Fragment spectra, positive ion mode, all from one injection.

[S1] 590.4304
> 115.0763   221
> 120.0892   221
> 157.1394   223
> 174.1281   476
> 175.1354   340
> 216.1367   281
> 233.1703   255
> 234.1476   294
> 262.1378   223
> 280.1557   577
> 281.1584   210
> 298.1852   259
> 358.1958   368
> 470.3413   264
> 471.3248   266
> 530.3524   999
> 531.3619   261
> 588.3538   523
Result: By mass alone: 174.1281 C12H16N+, 115.0763 C6H11O2+. RT = 7.7 min

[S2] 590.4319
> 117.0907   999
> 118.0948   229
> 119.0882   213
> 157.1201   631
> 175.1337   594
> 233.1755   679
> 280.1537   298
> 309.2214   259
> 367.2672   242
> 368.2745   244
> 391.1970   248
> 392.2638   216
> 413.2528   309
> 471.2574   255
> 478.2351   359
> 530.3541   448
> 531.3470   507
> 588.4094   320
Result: No confident match or formula. RT = 7.7 min

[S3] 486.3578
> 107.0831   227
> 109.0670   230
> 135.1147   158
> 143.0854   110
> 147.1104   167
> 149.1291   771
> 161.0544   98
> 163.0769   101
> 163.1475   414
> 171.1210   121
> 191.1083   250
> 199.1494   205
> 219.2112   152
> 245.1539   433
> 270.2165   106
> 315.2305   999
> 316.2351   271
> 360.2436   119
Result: Best ion formula, uncertain: C30H48NO4+. RT = 7.8 min.
Annotated peaks: m/z 315.2305 C21H31O2+ | m/z 245.1539 C16H21O2+ | m/z 219.2112 C16H27+ | m/z 199.1494 C15H19+ | m/z 191.1083 C12H15O2+ | m/z 163.1475 C12H19+ | m/z 143.0854 C11H11+

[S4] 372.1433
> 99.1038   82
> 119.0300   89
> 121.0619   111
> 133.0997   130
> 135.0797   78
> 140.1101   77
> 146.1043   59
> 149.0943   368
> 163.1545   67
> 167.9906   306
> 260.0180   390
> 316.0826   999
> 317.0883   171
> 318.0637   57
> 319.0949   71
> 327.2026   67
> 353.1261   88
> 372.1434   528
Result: Ion C21H26NOS2+, likely [M+H]+ of C21H25NOS2; structure open. A better scan would help confirm this. RT = 7.9 min.
Annotated peaks: m/z 372.1434 C21H26NOS2+ precursor | m/z 316.0826 C17H18NOS2+ | m/z 260.0180 C13H10NOS2+ | m/z 135.0797 C9H11O+
Chance of each structure for C21H25NOS2 [M+H]+: CC(C)(C)c1cc(Sc2nc3ccccc3s2)cc(C(C)(C)C)c1O (in silico) 0.15 | CC(C)(C)c1cc(Sc2nc3ccccc3s2)c(O)c(C(C)(C)C)c1 (in silico) 0.03 | none of these 0.82

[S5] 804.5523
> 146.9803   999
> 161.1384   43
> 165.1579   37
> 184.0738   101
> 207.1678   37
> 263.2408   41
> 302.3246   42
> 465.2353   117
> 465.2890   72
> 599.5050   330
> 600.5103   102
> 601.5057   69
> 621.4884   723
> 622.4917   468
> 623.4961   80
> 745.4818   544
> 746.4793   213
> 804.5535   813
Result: The ion is C44H80NNaO8P+. Class: Glycerophospholipids. RT = 7.9 min.
Annotated peaks: m/z 804.5535 C44H80NNaO8P+ precursor | m/z 746.4793 C40H70NNaO8P+ | m/z 745.4818 C41H71NaO8P+

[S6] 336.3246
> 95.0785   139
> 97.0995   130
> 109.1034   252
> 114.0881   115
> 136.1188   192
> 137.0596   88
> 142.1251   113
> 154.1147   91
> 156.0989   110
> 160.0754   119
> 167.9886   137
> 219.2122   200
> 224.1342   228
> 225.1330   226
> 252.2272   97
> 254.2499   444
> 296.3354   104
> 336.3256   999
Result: Best ion formula, uncertain: C22H42NO+. A better scan would help confirm this. RT = 7.9 min

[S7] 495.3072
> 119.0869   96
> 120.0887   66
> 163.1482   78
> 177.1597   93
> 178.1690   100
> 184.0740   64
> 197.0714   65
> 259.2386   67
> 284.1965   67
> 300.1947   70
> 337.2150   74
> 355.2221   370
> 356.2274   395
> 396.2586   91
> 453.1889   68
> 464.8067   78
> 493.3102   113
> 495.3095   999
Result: Best ion formula, uncertain: C29H44NaO5+. A better scan would help confirm this. RT = 8.0 min

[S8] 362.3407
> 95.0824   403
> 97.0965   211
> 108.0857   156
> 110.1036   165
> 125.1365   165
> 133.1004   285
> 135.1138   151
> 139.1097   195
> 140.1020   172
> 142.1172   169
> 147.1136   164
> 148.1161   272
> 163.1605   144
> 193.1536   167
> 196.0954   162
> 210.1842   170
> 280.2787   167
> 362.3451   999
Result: Best ion formula, uncertain: C24H44NO+. Some main peaks are unassigned, so the spectrum may be mixed. RT = 8.1 min

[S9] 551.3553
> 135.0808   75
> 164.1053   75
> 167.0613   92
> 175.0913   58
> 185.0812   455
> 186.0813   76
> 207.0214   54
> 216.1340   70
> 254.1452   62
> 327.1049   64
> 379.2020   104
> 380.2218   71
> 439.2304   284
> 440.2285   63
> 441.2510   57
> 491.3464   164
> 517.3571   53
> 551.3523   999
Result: Best ion formula, uncertain: C29H52NaO8+. A better scan would help confirm this. RT = 8.1 min

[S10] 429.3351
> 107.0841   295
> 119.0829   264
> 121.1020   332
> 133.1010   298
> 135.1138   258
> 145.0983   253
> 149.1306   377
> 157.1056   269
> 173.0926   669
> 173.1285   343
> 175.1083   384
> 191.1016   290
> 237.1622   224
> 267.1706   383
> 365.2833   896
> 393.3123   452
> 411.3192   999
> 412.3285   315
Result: The ion is C28H45O3+. Some main peaks are unassigned, so the spectrum may be mixed. RT = 8.2 min

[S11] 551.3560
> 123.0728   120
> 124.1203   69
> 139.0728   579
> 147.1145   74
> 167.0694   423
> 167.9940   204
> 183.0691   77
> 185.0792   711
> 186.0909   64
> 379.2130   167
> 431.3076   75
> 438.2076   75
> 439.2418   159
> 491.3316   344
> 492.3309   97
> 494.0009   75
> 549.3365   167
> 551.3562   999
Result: Ion C29H52NaO8+, likely [M+Na]+ of C29H52O8; structure open. A better scan would help confirm this. RT = 8.2 min.
Annotated peaks: m/z 551.3562 C29H52NaO8+ precursor | m/z 491.3316 C27H48NaO6+ | m/z 185.0792 C7H14NaO4+ | m/z 167.0694 C9H11O3+ | m/z 139.0728 C6H12NaO2+

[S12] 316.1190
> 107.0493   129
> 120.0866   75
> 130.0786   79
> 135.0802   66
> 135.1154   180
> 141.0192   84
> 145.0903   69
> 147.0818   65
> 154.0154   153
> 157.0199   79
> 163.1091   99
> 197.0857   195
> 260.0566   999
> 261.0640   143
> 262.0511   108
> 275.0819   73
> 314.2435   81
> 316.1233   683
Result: The ion is C17H19ClN3O+. A better scan would help confirm this. RT = 8.2 min

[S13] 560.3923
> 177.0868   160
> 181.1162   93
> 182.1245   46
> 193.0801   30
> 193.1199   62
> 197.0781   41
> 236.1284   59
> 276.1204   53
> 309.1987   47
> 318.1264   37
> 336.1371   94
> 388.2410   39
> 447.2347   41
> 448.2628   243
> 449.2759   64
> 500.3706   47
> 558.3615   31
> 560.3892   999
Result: Best ion formula, uncertain: C31H55NNaO6+. A better scan would help confirm this. RT = 8.3 min

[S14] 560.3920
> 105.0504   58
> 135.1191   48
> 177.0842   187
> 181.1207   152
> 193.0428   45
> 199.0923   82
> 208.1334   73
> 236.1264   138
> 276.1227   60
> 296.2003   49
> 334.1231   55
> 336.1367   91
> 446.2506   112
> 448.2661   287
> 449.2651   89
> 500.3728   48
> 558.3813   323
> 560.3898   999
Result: Best ion formula, uncertain: C31H55NNaO6+. A better scan would help confirm this. RT = 8.3 min

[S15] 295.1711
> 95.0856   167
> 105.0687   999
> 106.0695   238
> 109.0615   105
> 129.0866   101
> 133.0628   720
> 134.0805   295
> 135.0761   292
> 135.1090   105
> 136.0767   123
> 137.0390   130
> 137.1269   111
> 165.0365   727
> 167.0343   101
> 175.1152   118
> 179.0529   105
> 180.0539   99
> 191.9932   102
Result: By mass alone: 134.0805 C5H12NO3+, 95.0856 C7H11+. RT = 8.3 min

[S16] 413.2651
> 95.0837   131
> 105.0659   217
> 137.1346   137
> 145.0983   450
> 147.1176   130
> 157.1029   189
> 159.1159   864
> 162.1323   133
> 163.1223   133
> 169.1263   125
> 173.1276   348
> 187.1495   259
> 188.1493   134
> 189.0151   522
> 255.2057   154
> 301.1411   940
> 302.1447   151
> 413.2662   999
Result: Best ion formula, uncertain: C24H38NaO4+. RT = 8.5 min.
Annotated peaks: m/z 413.2662 C24H38NaO4+ precursor | m/z 301.1411 C16H22NaO4+ | m/z 189.0151 C8H6NaO4+ | m/z 187.1495 C14H19+ | m/z 159.1159 C12H15+ | m/z 147.1176 C11H15+
Chance of each structure for C24H38O4 [M+Na]+: Diisooctyl phthalate, CC(C)CCCCCOC(=O)c1ccccc1C(=O)OCCCCCC(C)C 0.25 | Dioctyl Phthalate, CCCCCCCCOC(=O)c1ccccc1C(=O)OCCCCCCCC 0.04 | none of these 0.71

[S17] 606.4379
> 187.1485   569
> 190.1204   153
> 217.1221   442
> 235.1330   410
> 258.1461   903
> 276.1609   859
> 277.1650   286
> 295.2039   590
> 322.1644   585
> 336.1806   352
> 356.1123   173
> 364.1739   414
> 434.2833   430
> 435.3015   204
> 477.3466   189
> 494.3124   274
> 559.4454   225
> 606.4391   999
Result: Tentative formulas, best first: C35H60NO7+ 0.37. RT = 8.5 min

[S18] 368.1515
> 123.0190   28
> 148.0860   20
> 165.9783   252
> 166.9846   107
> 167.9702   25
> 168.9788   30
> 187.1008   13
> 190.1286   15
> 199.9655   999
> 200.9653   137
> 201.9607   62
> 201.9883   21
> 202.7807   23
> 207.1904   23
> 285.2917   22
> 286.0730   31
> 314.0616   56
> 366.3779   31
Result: Best ion formula, uncertain: C19H30NS3+. Some main peaks are unassigned, so the spectrum may be mixed. RT = 8.7 min

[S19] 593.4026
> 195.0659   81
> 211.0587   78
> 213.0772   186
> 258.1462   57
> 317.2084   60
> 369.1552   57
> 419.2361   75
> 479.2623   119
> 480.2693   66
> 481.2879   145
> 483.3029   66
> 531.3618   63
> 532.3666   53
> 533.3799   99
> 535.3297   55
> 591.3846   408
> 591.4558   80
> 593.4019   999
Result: Best ion formula, uncertain: C32H58NaO8+. A better scan would help confirm this. RT = 8.7 min

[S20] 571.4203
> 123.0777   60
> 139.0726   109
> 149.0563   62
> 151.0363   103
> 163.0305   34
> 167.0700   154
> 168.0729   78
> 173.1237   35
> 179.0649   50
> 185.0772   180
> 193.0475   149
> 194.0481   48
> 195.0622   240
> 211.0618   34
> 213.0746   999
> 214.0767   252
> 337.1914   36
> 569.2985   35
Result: Best ion formula, uncertain: C32H59O8+. This ion alone may not settle the call. RT = 8.7 min.
Annotated peaks: m/z 213.0746 C10H13O5+ | m/z 167.0700 C9H11O3+

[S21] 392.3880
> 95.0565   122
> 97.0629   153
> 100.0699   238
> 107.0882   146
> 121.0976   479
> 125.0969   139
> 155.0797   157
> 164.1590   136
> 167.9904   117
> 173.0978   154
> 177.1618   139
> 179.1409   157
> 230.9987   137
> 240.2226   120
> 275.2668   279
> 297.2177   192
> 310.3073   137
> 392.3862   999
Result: Best ion formula, uncertain: C26H50NO+. A better scan would help confirm this. Some main peaks are unassigned, so the spectrum may be mixed. RT = 8.9 min

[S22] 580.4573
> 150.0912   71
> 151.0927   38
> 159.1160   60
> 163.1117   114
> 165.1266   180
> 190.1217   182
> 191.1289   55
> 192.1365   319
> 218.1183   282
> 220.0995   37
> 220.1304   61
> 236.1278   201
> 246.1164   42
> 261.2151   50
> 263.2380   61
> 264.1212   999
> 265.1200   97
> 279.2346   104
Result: Best ion formula, uncertain: C34H62NO6+. This ion alone may not settle the call. RT = 8.9 min.
Annotated peaks: m/z 264.1212 C14H18NO4+ | m/z 263.2380 C18H31O+ | m/z 236.1278 C13H18NO3+ | m/z 218.1183 C13H16NO2+ | m/z 191.1289 C9H19O4+ | m/z 190.1217 C12H16NO+ | m/z 165.1266 C11H17O+ | m/z 163.1117 C11H15O+ | m/z 159.1160 C12H15+ | m/z 150.0912 C9H12NO+

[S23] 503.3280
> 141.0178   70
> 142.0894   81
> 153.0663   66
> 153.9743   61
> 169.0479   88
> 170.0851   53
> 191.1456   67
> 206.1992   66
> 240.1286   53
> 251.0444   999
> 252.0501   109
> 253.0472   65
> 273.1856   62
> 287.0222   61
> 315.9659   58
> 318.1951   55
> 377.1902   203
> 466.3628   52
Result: Best ion formula, uncertain: C30H48O4P+. A better scan would help confirm this. RT = 8.9 min

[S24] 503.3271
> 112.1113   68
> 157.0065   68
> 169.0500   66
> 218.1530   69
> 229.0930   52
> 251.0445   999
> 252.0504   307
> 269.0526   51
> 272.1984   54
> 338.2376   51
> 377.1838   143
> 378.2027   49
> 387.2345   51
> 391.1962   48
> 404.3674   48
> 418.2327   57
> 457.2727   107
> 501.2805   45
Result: Best ion formula, uncertain: C30H48O4P+. A better scan would help confirm this. RT = 8.9 min

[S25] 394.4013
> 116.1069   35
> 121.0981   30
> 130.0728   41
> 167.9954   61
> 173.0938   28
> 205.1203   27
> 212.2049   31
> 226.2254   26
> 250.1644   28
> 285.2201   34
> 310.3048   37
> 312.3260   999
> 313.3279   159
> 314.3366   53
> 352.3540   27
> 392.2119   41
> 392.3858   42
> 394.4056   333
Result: Ion C26H52NO+, likely [M+H]+ of C26H51NO; structure open. A better scan would help confirm this. RT = 9.0 min.
Annotated peaks: m/z 394.4056 C26H52NO+ precursor | m/z 312.3260 C20H42NO+
Chance of each structure for C26H51NO [M+H]+: CCCCCCCCCCCCCCCCCCCC(=O)NC1CCCCC1 (in silico) 0.11 | none of these 0.89

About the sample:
Species: Trachymyrmex septentrionalis fungus garden (with Leucoagaricus fungus)
Instrument: maXis
Latitude and longitude as deposited: 33.08 N, 81.77 W
Method: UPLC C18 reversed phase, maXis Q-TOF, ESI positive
Health: healthy
Material: fungus garden
Extract: dichloromethane-methanol 2:1
Setting: Georgia (colony collection site)
Project: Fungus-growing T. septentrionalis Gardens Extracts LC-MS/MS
